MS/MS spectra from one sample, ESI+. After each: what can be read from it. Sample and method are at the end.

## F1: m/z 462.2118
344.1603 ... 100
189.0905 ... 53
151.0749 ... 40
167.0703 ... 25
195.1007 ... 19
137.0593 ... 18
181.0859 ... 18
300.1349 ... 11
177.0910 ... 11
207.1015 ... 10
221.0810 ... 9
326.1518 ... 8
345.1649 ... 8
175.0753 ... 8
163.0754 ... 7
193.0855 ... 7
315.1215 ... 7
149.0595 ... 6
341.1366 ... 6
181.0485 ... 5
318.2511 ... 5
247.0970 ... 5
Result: Likely formula C24H28O8 ([M+NH4]+, ion C24H32NO8+). Estimated probability 0.84. RT 595 s.
Peak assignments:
  137.0593 = C8H9O2+
  149.0595 = C9H9O2+
  151.0749 = C9H11O2+
  163.0754 = C10H11O2+
  167.0703 = C9H11O3+
  175.0753 = C11H11O2+
  177.0910 = C11H13O2+
  181.0485 = C9H9O4+
  181.0859 = C10H13O3+
  189.0905 = C12H13O2+
  193.0855 = C11H13O3+
  195.1007 = C11H15O3+
  207.1015 = C12H15O3+
  221.0810 = C12H13O4+
  247.0970 = C14H15O4+
  300.1349 = C18H20O4+•
  315.1215 = C18H19O5+
  326.1518 = C23H20NO+
  341.1366 = C20H21O5+
  344.1603 = C20H24O5+•

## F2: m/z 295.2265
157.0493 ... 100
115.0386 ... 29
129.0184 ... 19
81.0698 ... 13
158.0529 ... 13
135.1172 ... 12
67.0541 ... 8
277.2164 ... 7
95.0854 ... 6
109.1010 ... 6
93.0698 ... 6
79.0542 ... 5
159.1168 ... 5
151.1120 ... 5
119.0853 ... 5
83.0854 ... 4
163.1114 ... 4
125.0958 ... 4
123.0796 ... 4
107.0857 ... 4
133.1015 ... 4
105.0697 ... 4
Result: Tentative composition C18H31O3+. Some main peaks are unassigned, so the spectrum may be mixed. RT 595 s.

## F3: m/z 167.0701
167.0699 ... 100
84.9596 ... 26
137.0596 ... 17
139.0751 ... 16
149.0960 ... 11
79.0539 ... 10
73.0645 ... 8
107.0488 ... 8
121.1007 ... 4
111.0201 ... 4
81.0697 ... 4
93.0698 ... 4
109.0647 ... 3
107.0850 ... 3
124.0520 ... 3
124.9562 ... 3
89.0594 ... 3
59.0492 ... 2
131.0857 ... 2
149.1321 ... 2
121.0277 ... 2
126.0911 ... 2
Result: Composition C9H11O3+; not identified further. Possibly formed in the source. Estimated probability 1.00. RT 597 s.
Peak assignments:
  59.0492 = C3H7O+
  79.0539 = C6H7+ (loss of C3H4O3)
  81.0697 = C6H9+ (loss of C3H2O3)
  93.0698 = C7H9+ (loss of C2H2O3)
  107.0488 = C7H7O+ (loss of C2H4O2)
  109.0647 = C7H9O+ (loss of C2H2O2)
  121.0277 = C7H5O2+ (loss of C2H6O)
  124.0520 = C7H8O2+•
  137.0596 = C8H9O2+ (loss of CH2O)
  139.0751 = C8H11O2+ (loss of CO)
  167.0699 = precursor

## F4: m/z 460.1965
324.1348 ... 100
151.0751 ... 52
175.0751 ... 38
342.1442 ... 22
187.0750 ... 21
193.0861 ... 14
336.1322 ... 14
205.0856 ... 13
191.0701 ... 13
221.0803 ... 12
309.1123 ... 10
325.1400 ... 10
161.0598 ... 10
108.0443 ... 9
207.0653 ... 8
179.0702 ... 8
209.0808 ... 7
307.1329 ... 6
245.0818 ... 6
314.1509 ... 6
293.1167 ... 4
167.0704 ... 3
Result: Ranked ion formulas (unconfirmed): C24H30NO8+ 0.83. Under C24H30NO8+: assigned ions: 309.1123 C19H17O4+, 307.1329 C20H19O3+, 245.0818 C14H13O4+, 221.0803 C12H13O4+, 209.0808 C11H13O4+, 207.0653 C11H11O4+, 205.0856 C12H13O3+, 193.0861 C11H13O3+, 191.0701 C11H11O3+, 187.0750 C12H11O2+, 179.0702 C10H11O3+, 175.0751 C11H11O2+, 161.0598 C10H9O2+, 151.0751 C9H11O2+. RT 597 s.

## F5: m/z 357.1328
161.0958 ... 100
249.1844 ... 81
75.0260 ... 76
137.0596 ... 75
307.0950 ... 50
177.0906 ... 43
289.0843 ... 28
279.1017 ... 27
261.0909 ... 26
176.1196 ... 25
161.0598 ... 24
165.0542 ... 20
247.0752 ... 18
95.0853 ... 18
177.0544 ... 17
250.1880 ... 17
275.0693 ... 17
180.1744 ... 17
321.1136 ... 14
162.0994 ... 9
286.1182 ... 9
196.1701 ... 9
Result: Likely formula C20H20O6 ([M+H]+, ion C20H21O6+). Estimated probability 0.82. RT 598 s.
Peak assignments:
  95.0853 = C7H11+
  137.0596 = C8H9O2+
  161.0598 = C10H9O2+
  161.0958 = C11H13O+
  165.0542 = C9H9O3+
  176.1196 = C12H16O+•
  177.0544 = C10H9O3+
  177.0906 = C11H13O2+
  247.0752 = C17H11O2+
  261.0909 = C18H13O2+ (loss of C2H8O4)
  275.0693 = C18H11O3+ (loss of C2H10O3)
  279.1017 = C18H15O3+ (loss of C2H6O3)
  289.0843 = C19H13O3+ (loss of CH8O3)
  307.0950 = C19H15O4+ (loss of CH6O2)
Possible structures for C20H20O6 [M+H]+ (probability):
  Balanophonin, COc1cc(C2Oc3c(OC)cc(C=CC=O)cc3C2CO)ccc1O 0.22
  Acutissimalignan b, COc1cc(C=C2C(=O)OCC2Cc2ccc(O)c(OC)c2)ccc1O 0.04
  Conidendrin, COc1cc(C2c3cc(O)c(OC)cc3CC3C(=O)OCC32)ccc1O 0.03
  COc1cc2c(cc1O)-c1c(OC)cc(C=CC=O)cc1C(CO)C2O 0.03
  none of these 0.68

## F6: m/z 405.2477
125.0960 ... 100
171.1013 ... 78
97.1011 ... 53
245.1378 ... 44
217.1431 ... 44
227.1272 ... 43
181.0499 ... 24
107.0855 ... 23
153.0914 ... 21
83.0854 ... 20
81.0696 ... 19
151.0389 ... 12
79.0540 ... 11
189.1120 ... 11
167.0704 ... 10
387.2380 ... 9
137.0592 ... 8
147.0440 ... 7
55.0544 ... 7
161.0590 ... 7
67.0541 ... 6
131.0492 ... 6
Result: Tentative composition C20H37O8+. RT 599 s.
Peak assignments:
  55.0544 = C4H7+
  67.0541 = C5H7+
  79.0540 = C6H7+
  81.0696 = C6H9+
  83.0854 = C6H11+
  97.1011 = C7H13+
  107.0855 = C8H11+
  125.0960 = C8H13O+
  131.0492 = C9H7O+
  137.0592 = C8H9O2+
  147.0440 = C9H7O2+
  151.0389 = C8H7O3+
  153.0914 = C9H13O2+
  161.0590 = C10H9O2+
  167.0704 = C9H11O3+
  171.1013 = C9H15O3+
  181.0499 = C9H9O4+
  189.1120 = C9H17O4+
  217.1431 = C11H21O4+
  227.1272 = C12H19O4+
  245.1378 = C12H21O5+
  387.2380 = C20H35O7+ (loss of H2O)

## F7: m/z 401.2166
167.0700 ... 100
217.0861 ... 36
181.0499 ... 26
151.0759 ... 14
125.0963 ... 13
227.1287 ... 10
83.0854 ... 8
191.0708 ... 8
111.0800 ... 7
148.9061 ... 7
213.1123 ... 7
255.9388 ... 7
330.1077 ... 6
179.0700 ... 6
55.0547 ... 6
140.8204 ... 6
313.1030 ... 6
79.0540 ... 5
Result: Tentative composition C20H33O8+. This ion alone may not settle the call. Estimated probability 0.88. RT 599 s.
Peak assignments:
  55.0547 = C4H7+
  79.0540 = C6H7+
  83.0854 = C6H11+
  111.0800 = C7H11O+
  125.0963 = C8H13O+
  151.0759 = C9H11O2+
  167.0700 = C9H11O3+
  179.0700 = C10H11O3+
  181.0499 = C9H9O4+
  191.0708 = C11H11O3+
  213.1123 = C11H17O4+
  217.0861 = C13H13O3+
  227.1287 = C12H19O4+

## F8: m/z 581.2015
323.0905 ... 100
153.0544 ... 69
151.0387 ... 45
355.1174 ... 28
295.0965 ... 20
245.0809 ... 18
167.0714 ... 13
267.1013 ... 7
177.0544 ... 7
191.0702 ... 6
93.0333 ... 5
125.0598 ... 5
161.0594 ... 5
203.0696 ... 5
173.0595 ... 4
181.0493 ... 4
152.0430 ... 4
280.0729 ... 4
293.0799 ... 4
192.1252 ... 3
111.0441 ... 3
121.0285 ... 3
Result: Tentative composition C31H33O11+. Estimated probability 0.79. RT 600 s.
Peak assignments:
  93.0333 = C6H5O+
  125.0598 = C7H9O2+
  151.0387 = C8H7O3+
  153.0544 = C8H9O3+
  161.0594 = C10H9O2+
  173.0595 = C11H9O2+
  177.0544 = C10H9O3+
  181.0493 = C9H9O4+
  191.0702 = C11H11O3+
  203.0696 = C12H11O3+
  245.0809 = C14H13O4+
  267.1013 = C17H15O3+
  295.0965 = C18H15O4+
  323.0905 = C19H15O5+
  355.1174 = C20H19O6+

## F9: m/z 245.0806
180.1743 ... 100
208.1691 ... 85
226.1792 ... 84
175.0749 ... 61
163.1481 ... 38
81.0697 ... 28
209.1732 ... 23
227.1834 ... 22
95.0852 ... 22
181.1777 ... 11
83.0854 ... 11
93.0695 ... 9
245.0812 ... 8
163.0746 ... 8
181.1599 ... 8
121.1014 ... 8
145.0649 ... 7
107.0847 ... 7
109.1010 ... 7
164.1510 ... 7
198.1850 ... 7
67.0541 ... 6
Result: Composition C14H13O4+; not identified further. This ion alone may not settle the call. Some main peaks are unassigned, so the spectrum may be mixed. RT 600 s.

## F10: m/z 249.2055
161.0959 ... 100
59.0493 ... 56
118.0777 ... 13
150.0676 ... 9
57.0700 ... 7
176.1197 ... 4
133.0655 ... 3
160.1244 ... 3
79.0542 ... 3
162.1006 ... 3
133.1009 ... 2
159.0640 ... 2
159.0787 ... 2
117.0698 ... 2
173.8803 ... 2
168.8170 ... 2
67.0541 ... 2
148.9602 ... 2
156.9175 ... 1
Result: Small ions: 59.0493 C3H7O+, 57.0700 C4H9+. RT 602 s.

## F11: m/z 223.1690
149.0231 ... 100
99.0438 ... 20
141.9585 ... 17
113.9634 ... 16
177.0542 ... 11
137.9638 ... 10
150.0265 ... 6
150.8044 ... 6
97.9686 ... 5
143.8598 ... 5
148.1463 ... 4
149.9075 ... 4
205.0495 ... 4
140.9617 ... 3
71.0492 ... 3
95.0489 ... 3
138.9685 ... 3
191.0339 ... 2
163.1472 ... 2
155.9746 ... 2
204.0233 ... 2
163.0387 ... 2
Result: Tentative composition C14H23O2+. This scan alone may not settle the call. Some main peaks are unassigned, so the spectrum may be mixed. RT 602 s.

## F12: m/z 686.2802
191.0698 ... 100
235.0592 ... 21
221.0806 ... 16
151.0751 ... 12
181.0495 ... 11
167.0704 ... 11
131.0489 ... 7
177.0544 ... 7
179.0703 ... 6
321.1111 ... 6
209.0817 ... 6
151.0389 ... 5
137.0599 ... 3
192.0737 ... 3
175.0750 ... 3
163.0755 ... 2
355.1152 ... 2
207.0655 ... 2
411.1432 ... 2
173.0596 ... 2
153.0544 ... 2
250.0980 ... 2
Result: Ranked ion formulas (unconfirmed): C35H44NO13+ 0.51. Under C35H44NO13+: peaks explained: 321.1111 C20H17O4+, 235.0592 C12H11O5+, 221.0806 C12H13O4+, 209.0817 C11H13O4+, 191.0698 C11H11O3+, 181.0495 C9H9O4+, 179.0703 C10H11O3+, 177.0544 C10H9O3+, 167.0704 C9H11O3+, 151.0751 C9H11O2+, 151.0389 C8H7O3+, 131.0489 C9H7O+. RT 605 s.

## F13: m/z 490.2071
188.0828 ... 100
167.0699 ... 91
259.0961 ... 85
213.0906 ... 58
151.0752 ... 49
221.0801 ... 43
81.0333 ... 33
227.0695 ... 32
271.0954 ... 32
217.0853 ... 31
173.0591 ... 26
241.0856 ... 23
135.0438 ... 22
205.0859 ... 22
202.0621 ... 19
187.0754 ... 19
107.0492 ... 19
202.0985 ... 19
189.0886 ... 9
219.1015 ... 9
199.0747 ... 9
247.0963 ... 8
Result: Reads as calcium adduct ion (CaC16H39N4O8Cl+). Estimated probability 0.55. RT 606 s.

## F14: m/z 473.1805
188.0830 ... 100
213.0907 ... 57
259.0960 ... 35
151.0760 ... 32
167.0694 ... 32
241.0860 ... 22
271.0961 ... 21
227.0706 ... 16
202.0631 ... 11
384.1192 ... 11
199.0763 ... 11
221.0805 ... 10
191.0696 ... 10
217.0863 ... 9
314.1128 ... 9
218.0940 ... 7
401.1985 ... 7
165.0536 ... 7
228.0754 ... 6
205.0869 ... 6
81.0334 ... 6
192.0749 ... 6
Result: Likely formula C25H28O9 ([M+H]+, ion C25H29O9+). Estimated probability 0.84. RT 606 s.
Peak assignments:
  81.0334 = C5H5O+
  151.0760 = C9H11O2+
  165.0536 = C9H9O3+
  167.0694 = C9H11O3+
  188.0830 = C12H12O2+•
  191.0696 = C11H11O3+
  202.0631 = C12H10O3+•
  213.0907 = C14H13O2+
  217.0863 = C13H13O3+
  221.0805 = C12H13O4+
  227.0706 = C14H11O3+
  241.0860 = C15H13O3+
  259.0960 = C15H15O4+
  271.0961 = C16H15O4+
  384.1192 = C21H20O7+•
Possible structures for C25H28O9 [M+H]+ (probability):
  COc1cc(C2OCC3C(c4cc(OC)c(OC(C)=O)c(OC)c4)OCC23)ccc1OC(C)=O 0.10
  none of these 0.90

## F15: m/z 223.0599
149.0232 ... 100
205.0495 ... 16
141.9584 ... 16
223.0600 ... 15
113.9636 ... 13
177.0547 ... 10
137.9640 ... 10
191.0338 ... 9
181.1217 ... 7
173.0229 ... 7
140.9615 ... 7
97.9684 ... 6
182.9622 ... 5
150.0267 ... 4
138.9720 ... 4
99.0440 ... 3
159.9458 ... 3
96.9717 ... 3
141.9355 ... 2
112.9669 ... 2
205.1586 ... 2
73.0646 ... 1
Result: Likely formula C11H10O5 ([M+H]+, ion C11H11O5+). Estimated probability 0.89. RT 608 s.
Peak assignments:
  149.0232 = C8H5O3+ (loss of C3H6O2)
  177.0547 = C10H9O3+ (loss of CH2O2)
  191.0338 = C10H7O4+ (loss of CH4O)
  205.0495 = C11H9O4+ (loss of H2O)
  223.0600 = precursor
Possible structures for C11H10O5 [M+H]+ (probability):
  ethyl 2-(1,3-benzodioxol-5-yl)-2-oxoacetate, CCOC(=O)C(=O)c1ccc2c(c1)OCO2 0.05
  2-(2-oxopropoxycarbonyl)benzoic acid, CC(=O)COC(=O)c1ccccc1C(=O)O 0.04
  2-(oxiran-2-ylmethoxycarbonyl)benzoic acid, O=C(O)c1ccccc1C(=O)OCC1CO1 0.03
  none of these 0.88

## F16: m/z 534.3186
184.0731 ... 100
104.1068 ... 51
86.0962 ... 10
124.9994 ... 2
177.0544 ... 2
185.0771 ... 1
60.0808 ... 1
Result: Probably PC 18:2, C26H48NO8P, as [M+H]+. Estimated probability 0.88. RT 609 s.
Peak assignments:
  86.0962 = C5H12N+
  104.1068 = C5H14NO+
  184.0731 = C5H15NO4P+

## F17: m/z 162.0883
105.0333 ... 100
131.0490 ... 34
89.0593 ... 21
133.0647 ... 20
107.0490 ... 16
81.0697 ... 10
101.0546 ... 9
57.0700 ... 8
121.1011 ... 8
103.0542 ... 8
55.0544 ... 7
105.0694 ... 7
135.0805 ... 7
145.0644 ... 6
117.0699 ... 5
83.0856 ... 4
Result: Small ions: 89.0593 C4H9O2+, 81.0697 C6H9+, 57.0700 C4H9+, 55.0544 C4H7+. RT 611 s.

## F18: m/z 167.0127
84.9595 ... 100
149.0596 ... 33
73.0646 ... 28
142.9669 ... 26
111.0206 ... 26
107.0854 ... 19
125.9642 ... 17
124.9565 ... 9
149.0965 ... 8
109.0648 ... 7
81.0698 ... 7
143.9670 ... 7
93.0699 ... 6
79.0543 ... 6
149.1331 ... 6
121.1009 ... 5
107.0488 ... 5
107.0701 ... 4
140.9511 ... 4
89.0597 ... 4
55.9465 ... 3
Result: Unassigned. RT 613 s.

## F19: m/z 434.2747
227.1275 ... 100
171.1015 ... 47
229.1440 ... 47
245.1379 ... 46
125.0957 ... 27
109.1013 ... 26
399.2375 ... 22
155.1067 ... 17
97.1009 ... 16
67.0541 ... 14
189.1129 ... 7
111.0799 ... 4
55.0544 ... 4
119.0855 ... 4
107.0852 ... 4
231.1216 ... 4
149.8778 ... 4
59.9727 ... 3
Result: Tentative composition C21H40NO8+. RT 614 s.
Peak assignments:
  55.0544 = C4H7+
  67.0541 = C5H7+
  97.1009 = C7H13+
  109.1013 = C8H13+
  111.0799 = C7H11O+
  125.0957 = C8H13O+
  155.1067 = C9H15O2+
  171.1015 = C9H15O3+
  189.1129 = C9H17O4+
  227.1275 = C12H19O4+
  229.1440 = C12H21O4+
  245.1379 = C12H21O5+
  399.2375 = C21H35O7+ (loss of H2O + NH3)

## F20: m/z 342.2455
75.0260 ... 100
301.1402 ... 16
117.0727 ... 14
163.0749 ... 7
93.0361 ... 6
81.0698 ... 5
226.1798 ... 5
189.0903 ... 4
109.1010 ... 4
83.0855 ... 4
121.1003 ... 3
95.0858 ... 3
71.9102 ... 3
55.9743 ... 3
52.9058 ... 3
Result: Tentative composition C19H36NO2S+. This ion alone may not settle the call. Estimated probability 0.52. RT 615 s.
Peak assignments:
  75.0260 = C3H7S+
  81.0698 = C6H9+
  93.0361 = C3H9OS+
  109.1010 = C8H13+
  117.0727 = C6H13S+
  163.0749 = C10H11O2+
  226.1798 = C13H24NO2+

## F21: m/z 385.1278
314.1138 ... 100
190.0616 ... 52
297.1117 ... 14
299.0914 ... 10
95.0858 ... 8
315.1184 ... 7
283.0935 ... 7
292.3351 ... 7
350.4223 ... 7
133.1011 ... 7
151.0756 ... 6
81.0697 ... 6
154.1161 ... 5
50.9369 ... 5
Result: Tentative composition C21H21O7+. Estimated probability 0.65. RT 616 s.
Peak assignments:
  81.0697 = C6H9+
  95.0858 = C7H11+
  133.1011 = C10H13+
  151.0756 = C9H11O2+
  190.0616 = C11H10O3+•
  297.1117 = C18H17O4+ (loss of C3H4O3)
  299.0914 = C17H15O5+ (loss of C4H6O2)
  314.1138 = C18H18O5+•

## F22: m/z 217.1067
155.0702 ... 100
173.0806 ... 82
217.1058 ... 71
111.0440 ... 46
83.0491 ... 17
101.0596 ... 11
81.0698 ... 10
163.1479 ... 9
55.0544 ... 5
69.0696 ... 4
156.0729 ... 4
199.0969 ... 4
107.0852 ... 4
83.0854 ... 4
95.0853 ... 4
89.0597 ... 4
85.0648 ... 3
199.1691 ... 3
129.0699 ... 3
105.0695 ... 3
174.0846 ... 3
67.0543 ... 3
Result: Tentatively Lactone G (AA-DEG), O=C1CCCCC(=O)OCCOCCO1 (C10H16O5, [M+H]+). Estimated probability 0.60. RT 617 s.
Peak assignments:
  55.0544 = C4H7+
  69.0696 = C5H9+
  81.0698 = C6H9+
  83.0491 = C5H7O+
  101.0596 = C5H9O2+
  107.0852 = C8H11+
  111.0440 = C6H7O2+
  155.0702 = C8H11O3+ (loss of C2H6O2)
  173.0806 = C8H13O4+ (loss of C2H4O)
  199.0969 = C10H15O4+ (loss of H2O)
  217.1058 = precursor
Possible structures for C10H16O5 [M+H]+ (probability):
  Lactone G (AA-DEG), O=C1CCCCC(=O)OCCOCCO1 0.60
  none of these 0.40

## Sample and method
The study covers: Bacteria, Fungi
Mass spectrometer: Q Exactive Plus
Material: wood shavings extract
Extract: 50% methanol soak
Method: reverse phase LC-MS/MS, Q Exactive Plus
Data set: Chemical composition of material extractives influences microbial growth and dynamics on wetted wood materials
Tags: metabolomics, built environment, wood
